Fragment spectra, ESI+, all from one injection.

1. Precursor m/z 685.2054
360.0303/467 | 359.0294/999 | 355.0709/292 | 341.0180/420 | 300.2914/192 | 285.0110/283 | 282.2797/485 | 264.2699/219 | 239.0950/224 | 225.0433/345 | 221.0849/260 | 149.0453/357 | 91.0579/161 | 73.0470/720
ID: Reads as siloxane background ion. Estimated probability 0.95. The spectrum may be mixed. tR 429 s. Collision energy 30.

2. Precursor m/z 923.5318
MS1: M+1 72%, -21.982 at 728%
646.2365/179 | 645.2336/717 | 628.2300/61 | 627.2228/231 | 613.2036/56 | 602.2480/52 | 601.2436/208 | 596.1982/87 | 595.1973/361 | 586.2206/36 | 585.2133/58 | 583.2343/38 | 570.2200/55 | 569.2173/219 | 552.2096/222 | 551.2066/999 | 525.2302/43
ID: Best ion formula, uncertain: C55H72N4NaO7+. Estimated probability 0.62. tR 429 s. Collision energy 30.
Annotated peaks: m/z 645.2336 C35H34N4NaO7+ | m/z 627.2228 C35H32N4NaO6+ | m/z 601.2436 C34H34N4NaO5+ | m/z 595.1973 C34H28N4NaO5+ | m/z 585.2133 C33H30N4NaO5+ | m/z 569.2173 C33H30N4NaO4+

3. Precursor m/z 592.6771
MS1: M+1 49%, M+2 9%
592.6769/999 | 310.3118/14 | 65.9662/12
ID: Reads as siloxane background ion. A better scan would help confirm this. Estimated probability 0.93. tR 429 s. Collision energy 30.

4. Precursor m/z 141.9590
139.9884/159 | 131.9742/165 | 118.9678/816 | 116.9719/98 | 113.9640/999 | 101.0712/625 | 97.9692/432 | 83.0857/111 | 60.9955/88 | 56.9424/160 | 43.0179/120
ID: Reads as inorganic or metal-containing ion. Estimated probability 0.80. tR 430 s. Collision energy 30.

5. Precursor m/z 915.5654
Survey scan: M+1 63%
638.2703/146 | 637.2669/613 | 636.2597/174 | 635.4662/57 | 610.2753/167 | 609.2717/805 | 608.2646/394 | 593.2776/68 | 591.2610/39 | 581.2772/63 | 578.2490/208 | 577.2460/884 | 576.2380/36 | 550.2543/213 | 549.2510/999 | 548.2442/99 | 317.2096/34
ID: Best ion formula, uncertain: C56H75N4O7+. Estimated probability 0.52. tR 430 s. Collision energy 30.
Annotated peaks: m/z 637.2669 C36H37N4O7+ | m/z 636.2597 C36H36N4O7+• | m/z 635.4662 C36H63N2O7+ | m/z 609.2717 C35H37N4O6+ | m/z 593.2776 C35H37N4O5+ | m/z 581.2772 C34H37N4O5+ | m/z 577.2460 C34H33N4O5+ | m/z 549.2510 C33H33N4O4+ | m/z 548.2442 C35H34NO5+

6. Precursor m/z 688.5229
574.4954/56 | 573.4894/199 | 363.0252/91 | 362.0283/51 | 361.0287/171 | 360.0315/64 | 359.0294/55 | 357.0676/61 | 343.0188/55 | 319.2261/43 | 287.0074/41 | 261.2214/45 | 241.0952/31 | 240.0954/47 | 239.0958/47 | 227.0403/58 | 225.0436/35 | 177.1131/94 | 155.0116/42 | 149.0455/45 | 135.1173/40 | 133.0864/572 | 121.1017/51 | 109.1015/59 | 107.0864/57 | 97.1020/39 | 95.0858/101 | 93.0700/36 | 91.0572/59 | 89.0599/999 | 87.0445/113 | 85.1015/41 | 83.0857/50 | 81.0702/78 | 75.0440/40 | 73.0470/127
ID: Ion C34H74NO12+, likely [M+NH4]+ of C34H70O12; structure open. Estimated probability 0.75. The spectrum may be mixed. tR 430 s. Collision energy 30.
Annotated peaks: m/z 261.2214 C18H29O+ | m/z 227.0403 C6H11O9+ | m/z 177.1131 C8H17O4+ | m/z 149.0455 C5H9O5+ | m/z 135.1173 C10H15+ | m/z 133.0864 C6H13O3+ | m/z 121.1017 C9H13+ | m/z 109.1015 C8H13+ | m/z 107.0864 C8H11+ | m/z 95.0858 C7H11+ | m/z 89.0599 C4H9O2+ | m/z 87.0445 C4H7O2+ | m/z 85.1015 C6H13+ | m/z 83.0857 C6H11+ | m/z 81.0702 C6H9+ | m/z 75.0440 C3H7O2+
Candidates for C34H70O12 [M+NH4]+, with the chance of each: CCCCCCCCCCCCOCCOCCOCCOCCOCCOCCOCCOCCOCCOCCOCCO, p=0.18 | something else, p=0.82

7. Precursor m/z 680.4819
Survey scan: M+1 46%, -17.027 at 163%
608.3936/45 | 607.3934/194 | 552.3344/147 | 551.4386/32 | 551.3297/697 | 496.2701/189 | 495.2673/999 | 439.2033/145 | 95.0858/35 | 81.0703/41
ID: Tentatively Tris(2,4-di-tert-butylphenyl)phosphate, CC(C)(C)c1ccc(OP(=O)(Oc2ccc(C(C)(C)C)cc2C(C)(C)C)Oc2ccc(C(C)(C)C)cc2C(C)(C)C)c(C(C)(C)C)c1 or a related isomer (C42H63O4P, [M+NH4]+). Estimated probability 0.65. tR 430 s. Collision energy 30.
Annotated peaks: m/z 607.3934 C38H56O4P+ loss of C4H11N | m/z 551.3297 C34H48O4P+ loss of C8H19N | m/z 495.2673 C30H40O4P+ loss of C12H27N | m/z 81.0703 C6H9+
Candidates for C42H63O4P [M+NH4]+, with the chance of each: Tris(2,4-di-tert-butylphenyl)phosphate, CC(C)(C)c1ccc(OP(=O)(Oc2ccc(C(C)(C)C)cc2C(C)(C)C)Oc2ccc(C(C)(C)C)cc2C(C)(C)C)c(C(C)(C)C)c1, p=0.43 | tris(3,5-ditert-butylphenyl) phosphate, CC(C)(C)c1cc(OP(=O)(Oc2cc(C(C)(C)C)cc(C(C)(C)C)c2)Oc2cc(C(C)(C)C)cc(C(C)(C)C)c2)cc(C(C)(C)C)c1, p=0.05 | something else, p=0.52

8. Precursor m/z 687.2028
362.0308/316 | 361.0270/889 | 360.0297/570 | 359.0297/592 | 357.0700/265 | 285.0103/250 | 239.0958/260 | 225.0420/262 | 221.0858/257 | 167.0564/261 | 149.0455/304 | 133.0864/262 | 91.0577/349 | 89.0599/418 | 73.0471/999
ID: Reads as siloxane background ion. Estimated probability 0.95. The spectrum may be mixed. tR 430 s. Collision energy 30.

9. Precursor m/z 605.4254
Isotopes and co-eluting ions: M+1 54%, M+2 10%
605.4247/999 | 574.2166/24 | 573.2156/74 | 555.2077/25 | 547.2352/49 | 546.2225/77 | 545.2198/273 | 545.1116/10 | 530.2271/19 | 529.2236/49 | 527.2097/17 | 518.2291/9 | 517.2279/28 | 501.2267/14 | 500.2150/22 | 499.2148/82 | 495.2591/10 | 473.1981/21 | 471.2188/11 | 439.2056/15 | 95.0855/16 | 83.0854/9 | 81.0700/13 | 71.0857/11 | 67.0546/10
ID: Best ion formula, uncertain: C30H62NaO10+. Another ion of the same compound would help confirm this. tR 430 s. Collision energy 30.

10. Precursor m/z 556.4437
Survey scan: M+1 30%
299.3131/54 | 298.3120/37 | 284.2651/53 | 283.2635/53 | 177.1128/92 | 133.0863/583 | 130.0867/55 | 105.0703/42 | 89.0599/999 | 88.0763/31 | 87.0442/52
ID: [M+NH4]+ of C28H58O9; probably Octaethylene glycol monododecyl ether, CCCCCCCCCCCCOCCOCCOCCOCCOCCOCCOCCOCCO or a near isomer. Estimated probability 0.74. tR 430 s. Collision energy 30.
Annotated peaks: m/z 283.2635 C18H35O2+ | m/z 177.1128 C8H17O4+ | m/z 133.0863 C6H13O3+ | m/z 105.0703 C8H9+ | m/z 89.0599 C4H9O2+ | m/z 87.0442 C4H7O2+
Candidates for C28H58O9 [M+NH4]+, with the chance of each: Octaethylene glycol monododecyl ether, CCCCCCCCCCCCOCCOCCOCCOCCOCCOCCOCCOCCO, p=0.74 | something else, p=0.26

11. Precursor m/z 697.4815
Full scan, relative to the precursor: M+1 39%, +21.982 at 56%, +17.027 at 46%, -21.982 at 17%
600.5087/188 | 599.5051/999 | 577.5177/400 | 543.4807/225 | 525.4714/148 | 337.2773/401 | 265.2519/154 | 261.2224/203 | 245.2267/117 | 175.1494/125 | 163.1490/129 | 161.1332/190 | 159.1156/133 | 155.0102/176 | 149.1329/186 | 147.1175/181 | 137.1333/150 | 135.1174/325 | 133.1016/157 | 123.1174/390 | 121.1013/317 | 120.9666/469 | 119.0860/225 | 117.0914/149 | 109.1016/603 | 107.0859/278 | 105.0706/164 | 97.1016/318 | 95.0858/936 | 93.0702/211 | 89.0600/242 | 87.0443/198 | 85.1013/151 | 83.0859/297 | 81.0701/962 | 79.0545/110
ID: Tentatively the lipid PA 36:4 (C39H69O8P, [M+H]+). Estimated probability 0.55. tR 430 s. Collision energy 30.
Annotated peaks: m/z 599.5051 C39H67O4+ loss of H3PO4 | m/z 261.2224 C18H29O+ | m/z 245.2267 C18H29+ | m/z 175.1494 C13H19+ | m/z 163.1490 C12H19+ | m/z 161.1332 C12H17+ | m/z 155.0102 C3H8O5P+ | m/z 149.1329 C11H17+ | m/z 147.1175 C11H15+ | m/z 137.1333 C10H17+ | m/z 135.1174 C10H15+ | m/z 133.1016 C10H13+ | m/z 123.1174 C9H15+ | m/z 121.1013 C9H13+ | m/z 119.0860 C9H11+ | m/z 117.0914 C6H13O2+ | m/z 109.1016 C8H13+ | m/z 107.0859 C8H11+ | m/z 105.0706 C8H9+ | m/z 97.1016 C7H13+ | m/z 95.0858 C7H11+ | m/z 93.0702 C7H9+ | m/z 87.0443 C4H7O2+ | m/z 85.1013 C6H13+ | m/z 83.0859 C6H11+ | m/z 81.0701 C6H9+ | m/z 79.0545 C6H7+

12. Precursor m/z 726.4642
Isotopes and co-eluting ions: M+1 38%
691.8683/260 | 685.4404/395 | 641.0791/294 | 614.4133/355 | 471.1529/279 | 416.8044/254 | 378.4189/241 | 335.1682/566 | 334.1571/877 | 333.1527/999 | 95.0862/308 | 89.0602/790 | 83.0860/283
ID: Tentative formulas, best first: C35H68NO14+ (70% of fragment height). Fragments with one fitting formula: 95.0862 C7H11+, 89.0602 C4H9O2+, 83.0860 C6H11+. tR 430 s. Collision energy 30.

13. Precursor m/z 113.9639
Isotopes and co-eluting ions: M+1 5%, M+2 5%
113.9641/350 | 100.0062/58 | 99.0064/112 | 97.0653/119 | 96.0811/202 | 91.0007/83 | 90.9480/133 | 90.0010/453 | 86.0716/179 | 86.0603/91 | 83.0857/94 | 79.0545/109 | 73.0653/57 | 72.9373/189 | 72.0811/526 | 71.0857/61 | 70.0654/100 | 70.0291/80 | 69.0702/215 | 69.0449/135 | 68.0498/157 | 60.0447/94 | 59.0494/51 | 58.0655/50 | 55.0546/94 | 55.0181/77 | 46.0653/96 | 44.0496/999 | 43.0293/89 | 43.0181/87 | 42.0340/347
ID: Not annotated. tR 431 s. Collision energy 30.

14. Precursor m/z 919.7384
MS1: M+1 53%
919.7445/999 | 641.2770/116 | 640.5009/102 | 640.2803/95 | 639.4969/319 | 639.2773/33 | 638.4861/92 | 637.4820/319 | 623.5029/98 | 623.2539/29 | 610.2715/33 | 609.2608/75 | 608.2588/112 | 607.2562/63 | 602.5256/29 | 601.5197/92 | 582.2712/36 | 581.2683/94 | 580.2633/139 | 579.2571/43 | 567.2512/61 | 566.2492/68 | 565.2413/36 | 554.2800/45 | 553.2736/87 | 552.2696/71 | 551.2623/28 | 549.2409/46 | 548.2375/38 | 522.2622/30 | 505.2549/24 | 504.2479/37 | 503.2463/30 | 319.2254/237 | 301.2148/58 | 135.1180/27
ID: Best ion formula, uncertain: C57H100NaO7+. tR 431 s. Collision energy 30.

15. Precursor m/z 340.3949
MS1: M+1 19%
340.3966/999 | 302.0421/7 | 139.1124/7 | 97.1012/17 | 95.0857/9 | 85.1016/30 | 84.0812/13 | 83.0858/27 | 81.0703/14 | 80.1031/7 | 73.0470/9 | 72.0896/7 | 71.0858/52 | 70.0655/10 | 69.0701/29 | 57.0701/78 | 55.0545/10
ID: Ion formula C23H50N+; adduct and structure open. Class: Organonitrogen compounds. A better scan would help confirm this. Estimated probability 0.93. tR 431 s. Collision energy 30.
Annotated peaks: m/z 340.3966 precursor | m/z 97.1012 C7H13+ | m/z 85.1016 C6H13+ | m/z 83.0858 C6H11+ | m/z 71.0858 C5H11+ | m/z 69.0701 C5H9+ | m/z 57.0701 C4H9+ | m/z 55.0545 C4H7+

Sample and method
Organism: Acinetobacter johnsonii
Instrument: Thermo Orbitrap Exploris 120
Run details: method: positive ion mode; material: sterilized milk culture; strain: isolate F22; group: psychrophile; treatment: psychrophilic isolate inoculated, 6.5 C for 10 days; chromatography: Reversed phase; ACQUITY UPLC HSS T3 (150 x 2.1mm,1.8um)
Project: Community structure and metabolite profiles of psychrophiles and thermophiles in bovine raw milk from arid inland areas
